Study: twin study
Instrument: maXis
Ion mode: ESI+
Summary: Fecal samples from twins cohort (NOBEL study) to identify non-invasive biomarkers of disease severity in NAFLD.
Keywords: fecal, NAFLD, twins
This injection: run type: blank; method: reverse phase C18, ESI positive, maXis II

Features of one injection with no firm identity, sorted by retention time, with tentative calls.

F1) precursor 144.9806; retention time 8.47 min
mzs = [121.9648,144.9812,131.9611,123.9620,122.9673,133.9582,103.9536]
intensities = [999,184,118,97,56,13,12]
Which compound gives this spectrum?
Reads as inorganic or metal-containing ion. Estimated probability 0.80.

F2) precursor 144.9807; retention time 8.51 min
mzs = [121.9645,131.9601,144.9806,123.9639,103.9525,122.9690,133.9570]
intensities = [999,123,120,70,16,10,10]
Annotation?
Reads as inorganic or metal-containing ion. Estimated probability 0.80.

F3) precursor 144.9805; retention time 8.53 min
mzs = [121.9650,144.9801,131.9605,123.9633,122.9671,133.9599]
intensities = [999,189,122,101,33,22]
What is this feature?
Reads as inorganic or metal-containing ion. Estimated probability 0.80.

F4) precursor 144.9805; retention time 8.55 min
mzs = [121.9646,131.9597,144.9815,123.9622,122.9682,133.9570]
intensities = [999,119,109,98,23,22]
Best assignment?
Reads as inorganic or metal-containing ion. Estimated probability 0.80.

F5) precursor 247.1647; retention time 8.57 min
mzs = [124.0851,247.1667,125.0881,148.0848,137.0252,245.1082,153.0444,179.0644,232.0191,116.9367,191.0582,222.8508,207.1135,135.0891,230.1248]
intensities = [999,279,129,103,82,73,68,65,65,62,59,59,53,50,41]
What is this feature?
Tentative composition C12H19N6+. A better scan would help confirm this. Some main peaks are unassigned, so the spectrum may be mixed.

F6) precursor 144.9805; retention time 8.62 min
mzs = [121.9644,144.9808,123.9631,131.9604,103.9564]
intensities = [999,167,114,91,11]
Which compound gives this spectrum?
Reads as inorganic or metal-containing ion. Estimated probability 0.80.

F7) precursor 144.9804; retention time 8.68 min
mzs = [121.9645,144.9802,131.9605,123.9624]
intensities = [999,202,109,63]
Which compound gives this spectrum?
Reads as inorganic or metal-containing ion. Estimated probability 0.80.

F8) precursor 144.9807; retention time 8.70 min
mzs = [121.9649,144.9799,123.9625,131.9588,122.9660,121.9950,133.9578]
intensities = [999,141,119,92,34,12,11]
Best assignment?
Reads as inorganic or metal-containing ion. Estimated probability 0.80.

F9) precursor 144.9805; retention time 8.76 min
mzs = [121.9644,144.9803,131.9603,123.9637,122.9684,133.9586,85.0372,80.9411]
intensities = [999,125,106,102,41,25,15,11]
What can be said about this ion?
Reads as inorganic or metal-containing ion. Estimated probability 0.80.

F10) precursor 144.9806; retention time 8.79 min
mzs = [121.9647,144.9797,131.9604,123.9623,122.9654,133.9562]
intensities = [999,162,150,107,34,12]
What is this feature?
Reads as inorganic or metal-containing ion. Estimated probability 0.80.

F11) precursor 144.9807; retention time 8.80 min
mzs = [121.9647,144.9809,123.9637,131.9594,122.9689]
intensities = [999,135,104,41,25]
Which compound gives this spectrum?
Reads as inorganic or metal-containing ion. Estimated probability 0.80.

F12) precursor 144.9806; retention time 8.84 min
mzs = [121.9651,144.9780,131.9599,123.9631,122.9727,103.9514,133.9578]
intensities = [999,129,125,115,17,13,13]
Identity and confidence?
Reads as inorganic or metal-containing ion. Estimated probability 0.80.

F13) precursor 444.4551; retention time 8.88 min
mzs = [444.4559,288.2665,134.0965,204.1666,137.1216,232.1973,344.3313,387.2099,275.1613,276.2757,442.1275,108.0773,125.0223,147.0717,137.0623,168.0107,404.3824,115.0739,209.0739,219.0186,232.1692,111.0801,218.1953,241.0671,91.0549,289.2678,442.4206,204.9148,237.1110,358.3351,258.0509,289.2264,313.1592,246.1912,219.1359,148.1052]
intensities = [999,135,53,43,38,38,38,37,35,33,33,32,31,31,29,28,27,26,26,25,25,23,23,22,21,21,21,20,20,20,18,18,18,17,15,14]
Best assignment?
Tentative composition C31H58N+.

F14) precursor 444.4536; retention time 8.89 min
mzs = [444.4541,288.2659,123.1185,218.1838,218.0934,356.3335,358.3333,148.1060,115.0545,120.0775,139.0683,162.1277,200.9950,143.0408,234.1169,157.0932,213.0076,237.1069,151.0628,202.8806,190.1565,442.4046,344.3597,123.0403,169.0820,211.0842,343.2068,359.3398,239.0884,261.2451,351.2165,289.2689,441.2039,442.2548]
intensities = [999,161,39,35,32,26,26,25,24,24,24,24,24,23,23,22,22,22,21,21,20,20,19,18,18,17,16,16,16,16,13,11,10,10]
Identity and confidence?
Not annotated.

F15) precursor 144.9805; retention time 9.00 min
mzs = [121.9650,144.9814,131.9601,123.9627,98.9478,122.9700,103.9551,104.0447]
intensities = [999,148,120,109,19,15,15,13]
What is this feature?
Reads as inorganic or metal-containing ion. Estimated probability 0.80.
